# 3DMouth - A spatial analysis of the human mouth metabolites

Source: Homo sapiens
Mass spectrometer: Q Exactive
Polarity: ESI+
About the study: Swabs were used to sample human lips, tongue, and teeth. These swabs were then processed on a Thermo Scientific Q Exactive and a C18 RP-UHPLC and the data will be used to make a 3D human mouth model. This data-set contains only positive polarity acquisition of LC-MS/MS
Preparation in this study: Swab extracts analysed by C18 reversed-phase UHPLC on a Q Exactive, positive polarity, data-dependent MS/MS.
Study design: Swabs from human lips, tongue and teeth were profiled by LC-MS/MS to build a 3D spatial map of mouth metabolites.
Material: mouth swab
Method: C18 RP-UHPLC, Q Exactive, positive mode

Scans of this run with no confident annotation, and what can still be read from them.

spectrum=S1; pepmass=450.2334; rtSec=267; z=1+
155.0701 (100)
433.2065 (66) [C20H33O10+ (loss of NH3)]
173.0807 (24) [C8H13O4+]
434.2097 (19)
217.1068 (18) [C10H17O5+]
389.1801 (14) [C18H29O9+ (loss of C2H7NO)]
111.0443 (14) [C6H7O2+]
156.0734 (10)
236.0802 (6)
83.0497 (5) [C5H7O+]
127.0754 (4)
390.1833 (3)
Assignment: [M+NH4]+ of C20H32O10, probably 1,4,7,14,17,20-hexaoxacyclohexacosane-8,13,21,26-tetrone, O=C1CCCCC(=O)OCCOCCOC(=O)CCCCC(=O)OCCOCCO1. Class: Carboxylic acids and derivatives. (p = 0.74).
Candidates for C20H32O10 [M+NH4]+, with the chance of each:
1,4,7,14,17,20-hexaoxacyclohexacosane-8,13,21,26-tetrone, O=C1CCCCC(=O)OCCOCCOC(=O)CCCCC(=O)OCCOCCO1 (0.74)
none of these (0.26)

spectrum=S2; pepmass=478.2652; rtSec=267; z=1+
155.0701 (100)
433.2064 (60) [C20H33O10+ (loss of C2H7N)]
173.0807 (39) [C8H13O4+]
217.1068 (30) [C10H17O5+]
111.0443 (29) [C6H7O2+]
389.1800 (15) [C18H29O9+ (loss of C4H11NO)]
156.0736 (10)
83.0496 (8) [C5H7O+]
129.0547 (7) [C6H9O3+]
89.0602 (5) [C4H9O2+]
434.2104 (5)
101.0601 (5) [C5H9O2+]
261.1333 (5) [C12H21O6+]
199.0994 (5)
174.0840 (5)
218.1102 (4)
478.2675 (4) [C22H40NO10+ (precursor)]
127.0771 (4)
Assignment: C22H40NO10+; most likely C22H36O10 as [M+NH4]+. No structure assigned. This scan alone may not settle the call. (p = 0.72)

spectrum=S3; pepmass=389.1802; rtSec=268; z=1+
155.0701 (100)
173.0807 (34) [C8H13O4+]
389.1801 (28) [C18H29O9+ (precursor)]
111.0443 (20) [C6H7O2+]
217.1069 (15) [C10H17O5+]
156.0734 (10)
83.0497 (9) [C5H7O+]
127.0754 (6) [C7H11O2+]
129.0547 (5) [C6H9O3+]
101.0601 (4) [C5H9O2+]
345.1542 (4) [C16H25O8+ (loss of C2H4O)]
261.1329 (4)
149.0233 (4)
174.0841 (4)
Assignment: Tentative composition C18H29O9+. Possibly formed in the source. (p = 0.85)

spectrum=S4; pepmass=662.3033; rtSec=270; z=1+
155.0701 (100)
219.0761 (82) [C11H11N2O3+]
365.1702 (61)
217.1068 (57)
149.0708 (54) [C8H9N2O+]
645.2757 (52) [C31H41N4O11+ (loss of NH3)]
193.0969 (50) [C10H13N2O2+]
173.0807 (31)
111.0442 (26) [C6H7O2+]
259.1074 (25)
646.2789 (24)
281.1128 (23)
107.0705 (18) [C4H11O3+]
366.1736 (14)
342.1149 (12)
89.0601 (12) [C4H9O2+]
220.0794 (10)
241.0965 (10)
Assignment: Tentative composition C31H44N5O11+. (p = 0.63)

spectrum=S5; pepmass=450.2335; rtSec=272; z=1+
155.0701 (100)
433.2065 (76) [C20H33O10+ (loss of NH3)]
173.0807 (23) [C8H13O4+]
434.2098 (22)
217.1068 (18) [C10H17O5+]
111.0443 (14) [C6H7O2+]
389.1801 (10) [C18H29O9+ (loss of C2H7NO)]
156.0735 (10)
83.0497 (5) [C5H7O+]
127.0754 (3)
435.2116 (3)
236.0803 (3)
Assignment: [M+NH4]+ of C20H32O10, probably 1,4,7,14,17,20-hexaoxacyclohexacosane-8,13,21,26-tetrone, O=C1CCCCC(=O)OCCOCCOC(=O)CCCCC(=O)OCCOCCO1. Class: Carboxylic acids and derivatives. (p = 0.74).
Candidates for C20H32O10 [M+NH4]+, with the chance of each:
1,4,7,14,17,20-hexaoxacyclohexacosane-8,13,21,26-tetrone, O=C1CCCCC(=O)OCCOCCOC(=O)CCCCC(=O)OCCOCCO1 (0.74)
none of these (0.26)

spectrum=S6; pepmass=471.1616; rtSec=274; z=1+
89.0602 (100) [C4H9O2+]
103.0757 (73) [C5H11O2+]
155.0702 (59)
133.0876 (55) [C6H13O3+]
149.0710 (34)
173.0807 (31) [C8H13O4+]
111.0443 (28) [C6H7O2+]
217.1068 (23) [C10H17O5+]
87.0446 (22) [C4H7O2+]
147.1035 (19) [C7H15O3+]
251.0844 (14)
273.0641 (14) [C11H13O8+]
193.1001 (13)
177.1148 (12)
123.0933 (11)
83.0498 (10) [C5H7O+]
100.0764 (9)
129.0562 (9) [C6H9O3+]
Assignment: Tentative composition C20H32KO10+. (p = 0.57).
Candidates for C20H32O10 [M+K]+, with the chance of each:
1,4,7,14,17,20-hexaoxacyclohexacosane-8,13,21,26-tetrone, O=C1CCCCC(=O)OCCOCCOC(=O)CCCCC(=O)OCCOCCO1 (0.49)
none of these (0.51)

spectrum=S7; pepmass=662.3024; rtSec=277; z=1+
155.0701 (100)
219.0761 (85) [C11H11N2O3+]
217.1067 (73)
149.0708 (60) [C8H9N2O+]
365.1701 (57)
193.0969 (53) [C10H13N2O2+]
645.2755 (44) [C31H41N4O11+ (loss of NH3)]
173.0807 (38)
114.0915 (33) [C6H12NO+]
259.1073 (32)
111.0442 (27) [C6H7O2+]
281.1127 (26)
107.0705 (22) [C4H11O3+]
646.2783 (20)
366.1735 (13)
89.0601 (12) [C4H9O2+]
261.1329 (11)
323.1136 (11)
Assignment: Tentative composition C31H44N5O11+. (p = 0.63)

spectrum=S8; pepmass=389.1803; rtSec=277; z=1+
155.0701 (100)
173.0807 (38) [C8H13O4+]
389.1797 (30) [C18H29O9+ (precursor)]
111.0443 (21) [C6H7O2+]
149.0232 (18) [C8H5O3+]
217.1068 (18) [C10H17O5+]
187.0963 (16) [C9H15O4+]
129.0546 (10) [C6H9O3+]
83.0497 (10) [C5H7O+]
156.0735 (9)
373.1852 (7)
127.0753 (6) [C7H11O2+]
345.1537 (5) [C16H25O8+ (loss of C2H4O)]
113.0599 (4) [C6H9O2+]
261.1332 (4)
101.0600 (4)
174.0841 (3)
115.0755 (3)
Assignment: Tentatively 1,4,7,14,17-pentaoxacyclotricosane-8,13,18,23-tetrone, O=C1CCCCC(=O)OCCOC(=O)CCCCC(=O)OCCOCCO1 (C18H28O9, [M+H]+). (p = 0.65).
Candidates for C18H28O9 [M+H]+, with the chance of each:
1,4,7,14,17-pentaoxacyclotricosane-8,13,18,23-tetrone, O=C1CCCCC(=O)OCCOC(=O)CCCCC(=O)OCCOCCO1 (0.65)
none of these (0.35)

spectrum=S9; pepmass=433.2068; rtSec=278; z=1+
155.0701 (100)
173.0806 (31) [C8H13O4+]
433.2062 (26) [C20H33O10+ (precursor)]
217.1067 (23) [C10H17O5+]
111.0442 (19) [C6H7O2+]
417.2112 (15)
156.0733 (10)
389.1800 (7) [C18H29O9+ (loss of C2H4O)]
83.0496 (7) [C5H7O+]
345.1537 (6) [C16H25O8+ (loss of C4H8O2)]
127.0754 (5) [C7H11O2+]
129.0546 (5) [C6H9O3+]
101.0600 (3)
Assignment: Tentatively 1,4,7,14,17,20-hexaoxacyclohexacosane-8,13,21,26-tetrone, O=C1CCCCC(=O)OCCOCCOC(=O)CCCCC(=O)OCCOCCO1 (C20H32O10, [M+H]+). Class: Carboxylic acids and derivatives. (p = 0.67).
Candidates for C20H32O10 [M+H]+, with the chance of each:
1,4,7,14,17,20-hexaoxacyclohexacosane-8,13,21,26-tetrone, O=C1CCCCC(=O)OCCOCCOC(=O)CCCCC(=O)OCCOCCO1 (0.67)
none of these (0.33)

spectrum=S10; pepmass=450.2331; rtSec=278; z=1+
155.0700 (100)
433.2062 (83) [C20H33O10+ (loss of NH3)]
434.2096 (24)
173.0806 (23) [C8H13O4+]
217.1067 (18) [C10H17O5+]
111.0442 (14) [C6H7O2+]
389.1799 (11) [C18H29O9+ (loss of C2H7NO)]
156.0733 (11)
83.0496 (5) [C5H7O+]
127.0753 (4)
435.2122 (3)
Assignment: [M+NH4]+ of C20H32O10, probably 1,4,7,14,17,20-hexaoxacyclohexacosane-8,13,21,26-tetrone, O=C1CCCCC(=O)OCCOCCOC(=O)CCCCC(=O)OCCOCCO1. (p = 0.74).
Candidates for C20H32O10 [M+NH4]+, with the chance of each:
1,4,7,14,17,20-hexaoxacyclohexacosane-8,13,21,26-tetrone, O=C1CCCCC(=O)OCCOCCOC(=O)CCCCC(=O)OCCOCCO1 (0.74)
none of these (0.26)

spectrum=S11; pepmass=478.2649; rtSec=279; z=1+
155.0701 (100)
433.2063 (68) [C20H33O10+ (loss of C2H7N)]
103.0756 (40) [C5H11O2+]
114.0915 (32)
173.0807 (30) [C8H13O4+]
245.1856 (28)
217.1067 (26) [C10H17O5+]
89.0601 (24) [C4H9O2+]
111.0443 (15) [C6H7O2+]
227.0217 (14)
389.1798 (13) [C18H29O9+ (loss of C4H11NO)]
133.0859 (13) [C6H13O3+]
219.0760 (11)
158.1176 (9) [C8H16NO2+]
140.0301 (9)
147.1014 (8) [C7H15O3+]
229.0044 (8)
156.0758 (7)
Assignment: Tentative composition C22H40NO10+. This scan alone may not settle the call. (p = 0.87)

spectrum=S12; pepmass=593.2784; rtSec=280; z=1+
155.0701 (100)
187.0963 (59) [C9H15O4+]
217.1067 (54) [C10H17O5+]
173.0806 (52) [C8H13O4+]
111.0443 (50) [C6H7O2+]
103.0757 (30) [C5H11O2+]
161.0829 (23) [C7H13O4+]
129.0547 (22) [C6H9O3+]
115.0755 (18) [C6H11O2+]
143.0702 (16) [C7H11O3+]
89.0601 (14) [C4H9O2+]
403.1958 (12) [C19H31O9+]
149.0728 (12)
433.2060 (12) [C20H33O10+]
114.0915 (10)
156.0756 (9)
83.0505 (9) [C5H7O+]
249.1371 (9)
Assignment: Tentative composition C27H45O14+. This ion alone may not settle the call. (p = 0.63)

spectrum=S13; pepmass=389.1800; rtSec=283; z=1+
155.0701 (100)
173.0806 (38) [C8H13O4+]
389.1797 (31) [C18H29O9+ (precursor)]
111.0442 (19) [C6H7O2+]
149.0232 (19) [C8H5O3+]
217.1067 (18) [C10H17O5+]
156.0734 (10)
83.0496 (9) [C5H7O+]
129.0546 (7) [C6H9O3+]
127.0753 (5) [C7H11O2+]
373.1845 (5)
261.1328 (5) [C12H21O6+]
345.1543 (4) [C16H25O8+ (loss of C2H4O)]
83.0860 (4) [C6H11+]
101.0599 (4)
174.0839 (4)
Assignment: Tentatively 1,4,7,14,17-pentaoxacyclotricosane-8,13,18,23-tetrone, O=C1CCCCC(=O)OCCOC(=O)CCCCC(=O)OCCOCCO1 (C18H28O9, [M+H]+). (p = 0.65).
Candidates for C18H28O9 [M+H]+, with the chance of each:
1,4,7,14,17-pentaoxacyclotricosane-8,13,18,23-tetrone, O=C1CCCCC(=O)OCCOC(=O)CCCCC(=O)OCCOCCO1 (0.65)
none of these (0.35)

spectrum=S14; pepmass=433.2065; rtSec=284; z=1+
155.0700 (100)
433.2062 (33) [C20H33O10+ (precursor)]
173.0806 (23) [C8H13O4+]
111.0442 (19) [C6H7O2+]
217.1067 (16) [C10H17O5+]
156.0733 (11)
389.1800 (8) [C18H29O9+ (loss of C2H4O)]
83.0496 (8) [C5H7O+]
127.0753 (5) [C7H11O2+]
101.0600 (3)
Assignment: Tentatively 1,4,7,14,17,20-hexaoxacyclohexacosane-8,13,21,26-tetrone, O=C1CCCCC(=O)OCCOCCOC(=O)CCCCC(=O)OCCOCCO1 (C20H32O10, [M+H]+). (p = 0.67).
Candidates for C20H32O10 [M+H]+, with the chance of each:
1,4,7,14,17,20-hexaoxacyclohexacosane-8,13,21,26-tetrone, O=C1CCCCC(=O)OCCOCCOC(=O)CCCCC(=O)OCCOCCO1 (0.67)
none of these (0.33)

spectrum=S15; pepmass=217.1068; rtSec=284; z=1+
155.0701 (100)
173.0807 (85) [C8H13O4+ (loss of C2H4O)]
217.1067 (70) [C10H17O5+ (precursor)]
111.0442 (60) [C6H7O2+]
129.0546 (24) [C6H9O3+ (loss of C4H8O2)]
83.0496 (16) [C5H7O+]
101.0600 (14) [C5H9O2+]
156.0734 (11)
89.0601 (11) [C4H9O2+]
199.0962 (10) [C10H15O4+ (loss of H2O)]
174.0840 (9)
127.0754 (6) [C7H11O2+ (loss of C3H6O3)]
112.0475 (4)
85.0652 (3)
89.0238 (3)
Assignment: Tentatively Lactone G (AA-DEG), O=C1CCCCC(=O)OCCOCCO1 (C10H16O5, [M+H]+). (p = 0.63).
Candidates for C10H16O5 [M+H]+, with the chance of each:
Lactone G (AA-DEG), O=C1CCCCC(=O)OCCOCCO1 (0.63)
none of these (0.37)

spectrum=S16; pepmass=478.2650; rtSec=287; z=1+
155.0701 (100)
114.0915 (64)
245.1855 (50)
433.2067 (49) [C20H33O10+ (loss of C2H7N)]
173.0807 (31) [C8H13O4+]
217.1067 (29) [C10H17O5+]
219.0760 (19)
103.0757 (19) [C5H11O2+]
111.0443 (17) [C6H7O2+]
158.1174 (17) [C8H16NO2+]
156.0734 (14)
89.0611 (12) [C4H9O2+]
389.1803 (10) [C18H29O9+ (loss of C4H11NO)]
227.0257 (8)
83.0505 (8) [C5H7O+]
246.1892 (7)
261.1333 (7) [C12H21O6+]
129.0562 (6) [C6H9O3+]
Assignment: Tentative composition C22H40NO10+. This scan alone may not settle the call. (p = 0.87)

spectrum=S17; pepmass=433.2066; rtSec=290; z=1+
155.0701 (100)
433.2064 (34) [C20H33O10+ (precursor)]
173.0807 (22) [C8H13O4+]
111.0443 (17) [C6H7O2+]
217.1068 (15) [C10H17O5+]
156.0734 (10)
389.1801 (9) [C18H29O9+ (loss of C2H4O)]
83.0497 (7) [C5H7O+]
127.0754 (4) [C7H11O2+]
Assignment: Tentatively 1,4,7,14,17,20-hexaoxacyclohexacosane-8,13,21,26-tetrone, O=C1CCCCC(=O)OCCOCCOC(=O)CCCCC(=O)OCCOCCO1 (C20H32O10, [M+H]+). Class: Carboxylic acids and derivatives. (p = 0.67).
Candidates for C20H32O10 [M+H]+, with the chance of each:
1,4,7,14,17,20-hexaoxacyclohexacosane-8,13,21,26-tetrone, O=C1CCCCC(=O)OCCOCCOC(=O)CCCCC(=O)OCCOCCO1 (0.67)
none of these (0.33)

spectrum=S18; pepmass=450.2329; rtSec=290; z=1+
155.0701 (100)
433.2064 (82) [C20H33O10+ (loss of NH3)]
173.0807 (24) [C8H13O4+]
434.2097 (24)
217.1068 (18) [C10H17O5+]
111.0442 (13) [C6H7O2+]
389.1801 (10) [C18H29O9+ (loss of C2H7NO)]
156.0734 (10)
83.0496 (5) [C5H7O+]
127.0753 (4)
435.2119 (3)
129.0547 (3)
Assignment: [M+NH4]+ of C20H32O10, probably 1,4,7,14,17,20-hexaoxacyclohexacosane-8,13,21,26-tetrone, O=C1CCCCC(=O)OCCOCCOC(=O)CCCCC(=O)OCCOCCO1. Class: Carboxylic acids and derivatives. (p = 0.74).
Candidates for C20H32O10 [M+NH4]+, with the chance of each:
1,4,7,14,17,20-hexaoxacyclohexacosane-8,13,21,26-tetrone, O=C1CCCCC(=O)OCCOCCOC(=O)CCCCC(=O)OCCOCCO1 (0.74)
none of these (0.26)

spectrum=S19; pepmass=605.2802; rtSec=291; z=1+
155.0701 (100)
217.1068 (43) [C10H17O5+]
173.0807 (41) [C8H13O4+]
111.0442 (19) [C6H7O2+]
605.2796 (14) [C28H45O14+ (precursor)]
156.0734 (10)
83.0496 (8) [C5H7O+]
129.0546 (6) [C6H9O3+]
218.1101 (5)
389.1801 (5) [C18H29O9+]
127.0754 (5) [C7H11O2+]
174.0840 (4)
199.0962 (3)
101.0600 (3)
Assignment: C28H45O14+; most likely C28H44O14 as [M+H]+. No structure assigned. (p = 0.71)

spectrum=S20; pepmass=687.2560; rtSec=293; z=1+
687.2617 (100) [C30H48KO15+ (precursor)]
155.0701 (3)
217.1071 (1) [C10H17O5+]
173.0813 (1) [C8H13O4+]
149.0711 (1)
111.0457 (1) [C6H7O2+]
433.2144 (1)
193.0996 (1)
Assignment: C30H48KO15+; most likely C30H48O15 as [M+K]+. No structure assigned. This ion alone may not settle the call. (p = 0.71)

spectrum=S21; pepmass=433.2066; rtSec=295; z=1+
155.0701 (100)
433.2063 (32) [C20H33O10+ (precursor)]
173.0807 (22) [C8H13O4+]
217.1068 (16) [C10H17O5+]
111.0443 (16) [C6H7O2+]
156.0734 (10)
389.1801 (8) [C18H29O9+ (loss of C2H4O)]
83.0496 (6) [C5H7O+]
127.0754 (5) [C7H11O2+]
129.0546 (3)
Assignment: Tentatively 1,4,7,14,17,20-hexaoxacyclohexacosane-8,13,21,26-tetrone, O=C1CCCCC(=O)OCCOCCOC(=O)CCCCC(=O)OCCOCCO1 (C20H32O10, [M+H]+). Class: Carboxylic acids and derivatives. (p = 0.67).
Candidates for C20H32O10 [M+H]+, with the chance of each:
1,4,7,14,17,20-hexaoxacyclohexacosane-8,13,21,26-tetrone, O=C1CCCCC(=O)OCCOCCOC(=O)CCCCC(=O)OCCOCCO1 (0.67)
none of these (0.33)

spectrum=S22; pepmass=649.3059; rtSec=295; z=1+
155.0701 (100)
217.1068 (31) [C10H17O5+]
173.0807 (24) [C8H13O4+]
111.0442 (17) [C6H7O2+]
649.3056 (16) [C30H49O15+ (precursor)]
156.0734 (9)
83.0496 (7) [C5H7O+]
127.0754 (5) [C7H11O2+]
389.1797 (4)
605.2800 (4)
218.1102 (3)
433.2061 (3)
Assignment: Tentative composition C30H49O15+. (p = 0.66).
Candidates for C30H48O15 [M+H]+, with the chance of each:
O=C1CCCCC(=O)OCCOCCOC(=O)CCCCC(=O)OCCOCCOC(=O)CCCCC(=O)OCCOCCO1 (in silico) (0.22)
none of these (0.78)

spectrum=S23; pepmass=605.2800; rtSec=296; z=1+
155.0701 (100)
217.1067 (48) [C10H17O5+]
173.0807 (42) [C8H13O4+]
111.0442 (20) [C6H7O2+]
605.2797 (17) [C28H45O14+ (precursor)]
156.0733 (9)
83.0496 (8) [C5H7O+]
218.1101 (6)
389.1800 (5) [C18H29O9+]
127.0754 (5) [C7H11O2+]
174.0839 (4)
199.0963 (4)
129.0546 (4)
101.0600 (3)
Assignment: C28H45O14+; most likely C28H44O14 as [M+H]+. No structure assigned. (p = 0.71)

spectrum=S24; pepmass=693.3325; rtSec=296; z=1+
155.0701 (100)
217.1068 (29) [C10H17O5+]
173.0807 (28) [C8H13O4+]
111.0443 (17) [C6H7O2+]
693.3321 (9) [C32H53O16+ (precursor)]
156.0734 (9)
261.1329 (8) [C12H21O6+]
649.3057 (8) [C30H49O15+ (loss of C2H4O)]
83.0496 (7) [C5H7O+]
433.2063 (5) [C20H33O10+]
389.1801 (5) [C18H29O9+]
127.0754 (5) [C7H11O2+]
218.1101 (4)
605.2794 (4)
129.0547 (3)
Assignment: C32H53O16+; most likely C32H52O16 as [M+H]+. No structure assigned. (p = 0.77)

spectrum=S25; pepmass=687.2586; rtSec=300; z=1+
155.0701 (100)
103.0757 (60) [C5H11O2+]
217.1070 (47) [C10H17O5+]
173.0809 (42) [C8H13O4+]
111.0443 (29) [C6H7O2+]
149.0710 (27)
193.0971 (22) [C10H18KO+]
433.2051 (21) [C20H33O10+]
259.1072 (18) [C14H20KO2+]
89.0602 (16) [C4H9O2+]
365.1730 (15)
147.1036 (13) [C7H15O3+]
261.1334 (12) [C12H21O6+]
123.0917 (10)
83.0498 (10) [C5H7O+]
156.0756 (9)
219.0795 (9)
158.1198 (9)
Assignment: C30H48KO15+; most likely C30H48O15 as [M+K]+. No structure assigned. This ion alone may not settle the call. (p = 0.71)
